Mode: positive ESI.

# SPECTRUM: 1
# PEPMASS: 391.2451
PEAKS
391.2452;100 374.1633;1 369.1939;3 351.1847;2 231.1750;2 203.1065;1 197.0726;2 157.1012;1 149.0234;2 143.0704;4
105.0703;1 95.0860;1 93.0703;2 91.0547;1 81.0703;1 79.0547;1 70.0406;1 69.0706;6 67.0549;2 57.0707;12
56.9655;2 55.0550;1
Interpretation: Ion formula probably C21H36NaO5+. Energy setting: 27.5.
Possible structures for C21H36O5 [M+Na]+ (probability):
1,4r-diacetoxy-2r-hydroxy-n-heptadec-16-yne, C#CCCCCCCCCCCCC(CC(O)COC(C)=O)OC(C)=O 6%
[(2R,4R)-2-acetyloxy-1-hydroxyheptadec-16-yn-4-yl] acetate, C#CCCCCCCCCCCCC(CC(CO)OC(C)=O)OC(C)=O 5%
something else 89%
Fragment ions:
391.2452 = C21H36NaO5+ precursor
231.1750 = C16H23O+
203.1065 = C13H15O2+
157.1012 = C12H13+
149.0234 = C8H5O3+
143.0704 = C7H11O3+
105.0703 = C8H9+
95.0860 = C7H11+
93.0703 = C7H9+
91.0547 = C7H7+
81.0703 = C6H9+
79.0547 = C6H7+
69.0706 = C5H9+
67.0549 = C5H7+
57.0707 = C4H9+
55.0550 = C4H7+

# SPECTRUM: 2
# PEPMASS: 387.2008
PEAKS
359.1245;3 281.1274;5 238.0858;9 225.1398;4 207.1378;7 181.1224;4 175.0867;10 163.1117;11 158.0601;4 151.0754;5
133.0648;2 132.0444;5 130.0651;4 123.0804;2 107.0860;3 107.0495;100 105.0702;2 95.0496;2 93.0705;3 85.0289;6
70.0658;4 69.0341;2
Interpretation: C19H31O8+; most likely C19H30O8 as [M+H]+. No structure assigned. Energy setting: 27.5.
Fragment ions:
207.1378 = C13H19O2+
163.1117 = C11H15O+
151.0754 = C9H11O2+
107.0495 = C7H7O+
85.0289 = C4H5O2+

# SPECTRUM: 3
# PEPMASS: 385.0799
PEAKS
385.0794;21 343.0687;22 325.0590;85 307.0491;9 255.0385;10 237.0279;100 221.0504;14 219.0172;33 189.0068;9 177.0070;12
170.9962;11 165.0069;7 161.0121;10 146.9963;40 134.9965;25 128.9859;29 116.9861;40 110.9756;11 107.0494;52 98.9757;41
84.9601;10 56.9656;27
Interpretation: Probably not a sample metabolite as such: calcium adduct ion, CaC15H21O9+. Energy setting: 27.5.

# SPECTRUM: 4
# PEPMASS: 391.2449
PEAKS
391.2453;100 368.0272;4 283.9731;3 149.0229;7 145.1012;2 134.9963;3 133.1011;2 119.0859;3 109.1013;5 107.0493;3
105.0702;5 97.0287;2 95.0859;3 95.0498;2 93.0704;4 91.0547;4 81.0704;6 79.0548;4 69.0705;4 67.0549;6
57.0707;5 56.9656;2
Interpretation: Small ions: 145.1012 C11H13+, 133.1011 C10H13+, 119.0859 C9H11+, 109.1013 C8H13+, 107.0493 C7H7O+, 105.0702 C8H9+, 97.0287 C5H5O2+, 95.0859 C7H11+, 95.0498 C6H7O+, 93.0704 C7H9+, 91.0547 C7H7+, 81.0704 C6H9+, 79.0548 C6H7+, 69.0705 C5H9+, 67.0549 C5H7+. Formula: undetermined. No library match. Energy setting: 27.5.

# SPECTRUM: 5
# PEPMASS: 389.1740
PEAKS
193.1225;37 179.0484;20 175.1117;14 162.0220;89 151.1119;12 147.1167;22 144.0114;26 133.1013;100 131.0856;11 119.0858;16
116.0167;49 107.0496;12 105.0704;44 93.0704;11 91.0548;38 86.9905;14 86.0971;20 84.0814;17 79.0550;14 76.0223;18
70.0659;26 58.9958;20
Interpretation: Tentative formulas, best first: C17H29N2O6S+ (87% of fragment height). The first would be C17H28N2O6S as [M+H]+. Assuming C17H29N2O6S+: fragments: 193.1225 C12H17O2+, 179.0484 C5H11N2O3S+, 175.1117 C12H15O+, 162.0220 C5H8NO3S+, 151.1119 C10H15O+, 147.1167 C11H15+, 144.0114 C5H6NO2S+, 133.1013 C10H13+, 131.0856 C10H11+, 119.0858 C9H11+, 116.0167 C4H6NOS+, 107.0496 C7H7O+, 105.0704 C8H9+, 93.0704 C7H9+, 91.0548 C7H7+, 86.9905 C3H3OS+, 86.0971 C5H12N+, 84.0814 C5H10N+, 79.0550 C6H7+, 76.0223 C2H6NS+, 70.0659 C4H8N+, 58.9958 C2H3S+. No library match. Energy setting: 27.5.

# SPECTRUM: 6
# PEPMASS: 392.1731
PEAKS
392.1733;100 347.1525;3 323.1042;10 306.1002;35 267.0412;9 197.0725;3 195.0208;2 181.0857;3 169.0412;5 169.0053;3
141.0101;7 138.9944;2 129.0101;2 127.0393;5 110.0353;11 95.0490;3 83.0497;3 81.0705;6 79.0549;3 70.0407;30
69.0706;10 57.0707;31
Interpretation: C20H27ClN3O3+; most likely C20H26ClN3O3 as [M+H]+. No structure assigned. Energy setting: 27.5.
Fragment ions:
392.1733 = C20H27ClN3O3+ precursor
347.1525 = C19H24ClN2O2+ (CH3NO lost)
323.1042 = C15H18ClN3O3+•
267.0412 = C11H10ClN3O3+•
197.0725 = C11H14ClO+
195.0208 = C10H8ClO2+
181.0857 = C10H13O3+
169.0412 = C9H10ClO+
169.0053 = C8H6ClO2+
141.0101 = C7H6ClO+
138.9944 = C7H4ClO+
129.0101 = C6H6ClO+
127.0393 = C6H7O3+
110.0353 = C4H4N3O+
95.0490 = C6H7O+
83.0497 = C5H7O+
81.0705 = C6H9+
79.0549 = C6H7+
69.0706 = C5H9+
57.0707 = C4H9+

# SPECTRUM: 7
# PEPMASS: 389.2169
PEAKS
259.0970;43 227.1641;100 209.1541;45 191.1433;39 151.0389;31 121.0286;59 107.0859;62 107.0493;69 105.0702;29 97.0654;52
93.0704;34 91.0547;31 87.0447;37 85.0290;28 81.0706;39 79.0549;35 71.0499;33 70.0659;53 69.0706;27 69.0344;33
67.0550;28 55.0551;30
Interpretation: Precursor loses C6H10O5 to 227.1641, C6H12O6 to 209.1541. Small ions: 151.0389 C8H7O3+, 107.0859 C8H11+, 107.0493 C7H7O+, 105.0702 C8H9+, 97.0654 C6H9O+, 93.0704 C7H9+, 91.0547 C7H7+, 87.0447 C4H7O2+, 85.0290 C4H5O2+, 81.0706 C6H9+, 79.0549 C6H7+, 69.0706 C5H9+. Formula: undetermined. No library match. Energy setting: 27.5.

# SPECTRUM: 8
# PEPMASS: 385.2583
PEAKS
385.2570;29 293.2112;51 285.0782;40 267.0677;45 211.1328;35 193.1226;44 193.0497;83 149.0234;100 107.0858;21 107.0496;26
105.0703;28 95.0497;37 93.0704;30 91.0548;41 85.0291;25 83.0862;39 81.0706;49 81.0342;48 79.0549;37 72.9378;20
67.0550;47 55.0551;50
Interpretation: Ion formula probably C21H37O6+. Energy setting: 27.5.
Fragment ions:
385.2570 = C21H37O6+ precursor
293.2112 = C18H29O3+ (C3H8O3 lost)
211.1328 = C12H19O3+
193.1226 = C12H17O2+
193.0497 = C10H9O4+
149.0234 = C8H5O3+
107.0858 = C8H11+
107.0496 = C7H7O+
105.0703 = C8H9+
95.0497 = C6H7O+
93.0704 = C7H9+
91.0548 = C7H7+
85.0291 = C4H5O2+
83.0862 = C6H11+
81.0706 = C6H9+
81.0342 = C5H5O+
79.0549 = C6H7+
67.0550 = C5H7+
55.0551 = C4H7+

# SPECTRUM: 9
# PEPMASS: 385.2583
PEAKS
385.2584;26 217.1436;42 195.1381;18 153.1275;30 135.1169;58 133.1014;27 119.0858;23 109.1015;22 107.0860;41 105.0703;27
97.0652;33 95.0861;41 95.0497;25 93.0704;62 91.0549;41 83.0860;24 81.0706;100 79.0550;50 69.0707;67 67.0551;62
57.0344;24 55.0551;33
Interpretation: Ion formula probably C21H37O6+. Energy setting: 27.5.
Fragment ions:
385.2584 = C21H37O6+ precursor
217.1436 = C11H21O4+
195.1381 = C12H19O2+
153.1275 = C10H17O+
135.1169 = C10H15+
133.1014 = C10H13+
119.0858 = C9H11+
109.1015 = C8H13+
107.0860 = C8H11+
105.0703 = C8H9+
97.0652 = C6H9O+
95.0861 = C7H11+
95.0497 = C6H7O+
93.0704 = C7H9+
91.0549 = C7H7+
83.0860 = C6H11+
81.0706 = C6H9+
79.0550 = C6H7+
69.0707 = C5H9+
67.0551 = C5H7+
57.0344 = C3H5O+
55.0551 = C4H7+

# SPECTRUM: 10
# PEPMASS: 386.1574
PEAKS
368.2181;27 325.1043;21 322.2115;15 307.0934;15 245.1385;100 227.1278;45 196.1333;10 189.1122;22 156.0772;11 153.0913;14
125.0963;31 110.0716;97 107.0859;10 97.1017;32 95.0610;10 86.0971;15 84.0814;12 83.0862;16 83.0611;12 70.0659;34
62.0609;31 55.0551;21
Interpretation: A weak lead: LPE 9:1;O2, C14H28NO9P, [M+H]+. Energy setting: 27.5.
Fragment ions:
245.1385 = C12H21O5+
227.1278 = C12H19O4+
196.1333 = C11H18NO2+
189.1122 = C9H17O4+
153.0913 = C9H13O2+
125.0963 = C8H13O+
107.0859 = C8H11+
97.1017 = C7H13+
86.0971 = C5H12N+
84.0814 = C5H10N+
83.0862 = C6H11+
70.0659 = C4H8N+
62.0609 = C2H8NO+
55.0551 = C4H7+

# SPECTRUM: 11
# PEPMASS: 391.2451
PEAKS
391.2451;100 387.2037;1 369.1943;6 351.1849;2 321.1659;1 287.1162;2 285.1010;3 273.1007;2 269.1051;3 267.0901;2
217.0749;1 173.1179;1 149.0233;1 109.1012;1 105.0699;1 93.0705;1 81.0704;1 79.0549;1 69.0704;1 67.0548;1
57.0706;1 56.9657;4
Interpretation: Ion formula probably C21H36NaO5+. This spectrum alone may not be enough to confirm it. Energy setting: 27.5.

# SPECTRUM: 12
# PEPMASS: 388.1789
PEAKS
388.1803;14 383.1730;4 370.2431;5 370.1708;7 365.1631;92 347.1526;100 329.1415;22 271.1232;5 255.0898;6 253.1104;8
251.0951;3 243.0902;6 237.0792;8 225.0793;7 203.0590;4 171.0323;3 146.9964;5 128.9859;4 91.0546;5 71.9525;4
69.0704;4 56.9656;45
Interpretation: Probably not a sample metabolite as such: calcium adduct ion, CaC17H33N2O3Cl+. Energy setting: 27.5.

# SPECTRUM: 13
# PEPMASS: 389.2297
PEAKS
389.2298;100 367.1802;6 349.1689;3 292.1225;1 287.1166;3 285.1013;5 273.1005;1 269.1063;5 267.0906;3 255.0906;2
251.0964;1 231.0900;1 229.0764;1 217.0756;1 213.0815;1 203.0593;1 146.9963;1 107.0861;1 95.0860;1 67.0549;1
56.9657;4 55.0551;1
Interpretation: Ion formula probably C21H34NaO5+. This spectrum alone may not be enough to confirm it. Energy setting: 27.5.

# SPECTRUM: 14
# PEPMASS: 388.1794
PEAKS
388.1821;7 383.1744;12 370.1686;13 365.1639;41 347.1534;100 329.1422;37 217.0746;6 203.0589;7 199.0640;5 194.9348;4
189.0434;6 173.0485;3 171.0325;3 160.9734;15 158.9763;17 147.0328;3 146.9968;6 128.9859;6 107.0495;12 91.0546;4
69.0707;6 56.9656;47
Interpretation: Probably not a sample metabolite as such: calcium adduct ion, CaC17H33N2O3Cl+. Energy setting: 27.5.

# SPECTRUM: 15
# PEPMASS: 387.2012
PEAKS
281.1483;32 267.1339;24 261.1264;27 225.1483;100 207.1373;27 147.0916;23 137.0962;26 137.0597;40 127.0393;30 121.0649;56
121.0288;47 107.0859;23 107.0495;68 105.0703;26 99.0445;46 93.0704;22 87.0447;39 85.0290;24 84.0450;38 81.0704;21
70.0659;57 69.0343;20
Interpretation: Precursor loses C6H10O5 to 225.1483, C6H12O6 to 207.1373. Small ions: 147.0916 C9H11N2+, 137.0962 C9H13O+, 127.0393 C6H7O3+, 121.0649 C8H9O+, 107.0859 C8H11+, 107.0495 C7H7O+, 105.0703 C8H9+, 99.0445 C5H7O2+, 93.0704 C7H9+, 87.0447 C4H7O2+, 85.0290 C4H5O2+, 84.0450 C4H6NO+, 81.0704 C6H9+. Formula: undetermined. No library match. Energy setting: 27.5.

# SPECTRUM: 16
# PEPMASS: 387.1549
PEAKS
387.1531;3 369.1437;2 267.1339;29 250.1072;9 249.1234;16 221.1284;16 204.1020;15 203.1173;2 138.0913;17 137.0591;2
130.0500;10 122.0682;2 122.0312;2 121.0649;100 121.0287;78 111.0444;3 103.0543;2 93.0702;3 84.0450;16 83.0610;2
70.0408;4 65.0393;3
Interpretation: C20H23N2O6+; most likely C20H22N2O6 as [M+H]+. No structure assigned. Energy setting: 27.5.
Fragment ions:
387.1531 = C20H23N2O6+ precursor
267.1339 = C13H19N2O4+
250.1072 = C13H16NO4+
249.1234 = C13H17N2O3+
221.1284 = C12H17N2O2+
204.1020 = C12H14NO2+
138.0913 = C8H12NO+
130.0500 = C5H8NO3+
121.0649 = C8H9O+
121.0287 = C7H5O2+
84.0450 = C4H6NO+

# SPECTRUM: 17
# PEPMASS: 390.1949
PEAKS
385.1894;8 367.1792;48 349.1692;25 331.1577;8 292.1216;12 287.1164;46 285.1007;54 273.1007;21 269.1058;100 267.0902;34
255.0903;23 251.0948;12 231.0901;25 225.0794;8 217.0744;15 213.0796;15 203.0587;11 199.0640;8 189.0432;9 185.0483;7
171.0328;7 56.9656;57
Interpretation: Reads as metal adduct ion. Energy setting: 27.5.

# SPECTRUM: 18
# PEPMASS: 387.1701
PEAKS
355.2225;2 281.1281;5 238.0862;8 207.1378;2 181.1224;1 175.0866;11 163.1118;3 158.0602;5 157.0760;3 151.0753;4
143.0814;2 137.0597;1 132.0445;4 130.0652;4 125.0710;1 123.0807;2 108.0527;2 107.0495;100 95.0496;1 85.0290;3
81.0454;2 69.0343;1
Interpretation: Ion formula probably C24H23N2O3+. Energy setting: 27.5.
Fragment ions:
238.0862 = C15H12NO2+
175.0866 = C10H11N2O+
158.0602 = C10H8NO+
151.0753 = C9H11O2+
132.0445 = C8H6NO+
130.0652 = C9H8N+
107.0495 = C7H7O+

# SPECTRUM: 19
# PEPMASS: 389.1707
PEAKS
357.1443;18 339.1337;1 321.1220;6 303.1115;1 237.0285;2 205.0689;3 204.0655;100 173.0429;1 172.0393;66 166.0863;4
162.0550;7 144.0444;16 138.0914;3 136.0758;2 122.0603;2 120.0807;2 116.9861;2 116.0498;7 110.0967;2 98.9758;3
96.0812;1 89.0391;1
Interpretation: C20H25N2O6+; most likely C20H24N2O6 as [M+H]+. No structure assigned. Energy setting: 27.5.
Fragment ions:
357.1443 = C19H21N2O5+ (CH4O lost)
204.0655 = C11H10NO3+
172.0393 = C10H6NO2+
166.0863 = C9H12NO2+
162.0550 = C9H8NO2+
144.0444 = C9H6NO+
116.0498 = C8H6N+

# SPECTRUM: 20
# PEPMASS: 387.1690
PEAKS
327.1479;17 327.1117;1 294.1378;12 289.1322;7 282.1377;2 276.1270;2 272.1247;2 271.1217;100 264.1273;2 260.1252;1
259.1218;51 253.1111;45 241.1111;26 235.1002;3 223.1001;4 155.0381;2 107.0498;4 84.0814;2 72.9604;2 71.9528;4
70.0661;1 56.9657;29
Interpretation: Precursor loses C2H4O2 to 327.1479, C6H10O4 to 241.1111. Formula: undetermined. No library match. Energy setting: 27.5.

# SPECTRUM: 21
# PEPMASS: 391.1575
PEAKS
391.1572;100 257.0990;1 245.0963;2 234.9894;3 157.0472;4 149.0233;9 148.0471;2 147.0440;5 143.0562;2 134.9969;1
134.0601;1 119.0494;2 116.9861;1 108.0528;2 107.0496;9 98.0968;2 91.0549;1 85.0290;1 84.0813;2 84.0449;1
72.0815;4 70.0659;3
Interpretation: Small ions: 149.0233 C8H5O3+, 134.0601 C8H8NO+, 107.0496 C7H7O+, 98.0968 C6H12N+, 91.0549 C7H7+, 85.0290 C4H5O2+, 84.0813 C5H10N+, 84.0449 C4H6NO+. Formula: undetermined. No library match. Energy setting: 27.5.

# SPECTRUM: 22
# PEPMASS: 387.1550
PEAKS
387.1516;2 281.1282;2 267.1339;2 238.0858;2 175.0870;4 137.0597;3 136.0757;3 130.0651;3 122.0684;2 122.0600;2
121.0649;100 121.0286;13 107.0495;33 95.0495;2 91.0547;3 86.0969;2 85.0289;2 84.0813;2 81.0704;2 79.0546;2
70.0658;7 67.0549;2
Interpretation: Ion formula probably C20H23N2O6+. Energy setting: 27.5.
Fragment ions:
387.1516 = C20H23N2O6+ precursor
175.0870 = C10H11N2O+
121.0649 = C8H9O+
121.0286 = C7H5O2+
107.0495 = C7H7O+
70.0658 = C4H8N+

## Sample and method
Study organism: Cucurbita moschata
Instrument: Q Exactive
Dataset: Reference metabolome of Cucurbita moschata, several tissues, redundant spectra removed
